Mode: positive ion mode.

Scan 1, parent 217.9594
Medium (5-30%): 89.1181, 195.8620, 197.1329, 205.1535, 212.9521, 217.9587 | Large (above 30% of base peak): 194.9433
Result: Likely inorganic or metal-containing ion. tR 0.6 min.

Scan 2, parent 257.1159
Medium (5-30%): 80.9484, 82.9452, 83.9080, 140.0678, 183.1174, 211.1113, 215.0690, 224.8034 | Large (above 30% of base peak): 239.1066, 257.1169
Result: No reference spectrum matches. Formula: undetermined. Precursor loses H2O to 239.1066, C3H6 to 215.0690, CH2O2 to 211.1113. tR 5.1 min.

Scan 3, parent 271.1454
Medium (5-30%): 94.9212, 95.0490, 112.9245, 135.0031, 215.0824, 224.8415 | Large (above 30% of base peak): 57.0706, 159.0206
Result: Ion C14H24O3P+, likely [M+H]+ of C14H23O3P; structure open. Class: Benzene and substituted derivatives. tR 5.9 min.
Candidates for C14H23O3P [M+H]+, with the chance of each: (2,4-ditert-butylphenyl) dihydrogen phosphite, CC(C)(C)c1ccc(OP(O)O)c(C(C)(C)C)c1, p=0.36 | none of these, p=0.64
Peaks: m/z 215.0824 C10H16O3P+ loss of C4H8 | m/z 159.0206 C6H8O3P+ | m/z 57.0706 C4H9+

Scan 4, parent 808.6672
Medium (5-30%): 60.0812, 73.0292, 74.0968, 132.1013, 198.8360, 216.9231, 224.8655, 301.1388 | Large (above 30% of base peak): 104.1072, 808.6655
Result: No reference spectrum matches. Formula: undetermined. Small ions: 104.1072 C5H14NO+, 74.0968 C4H12N+, 60.0812 C3H10N+. tR 7.9 min.

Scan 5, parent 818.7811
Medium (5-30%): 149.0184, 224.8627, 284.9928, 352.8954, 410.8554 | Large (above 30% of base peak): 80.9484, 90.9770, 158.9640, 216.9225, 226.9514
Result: Probably not a sample metabolite as such: salt cluster ion, C10H10O20Cl2Na13+. tR 8.0 min.

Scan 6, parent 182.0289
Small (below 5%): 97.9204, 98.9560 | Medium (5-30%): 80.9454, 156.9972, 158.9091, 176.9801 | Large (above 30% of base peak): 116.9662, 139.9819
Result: Likely inorganic or metal-containing ion. tR 10.0 min.

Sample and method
Organism or sample type: Escherichia coli
Mass spectrometer: Q Exactive HF
Preparation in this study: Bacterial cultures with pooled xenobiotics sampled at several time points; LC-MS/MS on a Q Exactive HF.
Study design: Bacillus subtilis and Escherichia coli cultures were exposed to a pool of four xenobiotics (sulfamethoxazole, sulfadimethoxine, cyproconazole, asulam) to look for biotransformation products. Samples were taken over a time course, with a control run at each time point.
Treatment: control (no xenobiotics)
Time: time point 0
Method: Q Exactive HF
Dataset: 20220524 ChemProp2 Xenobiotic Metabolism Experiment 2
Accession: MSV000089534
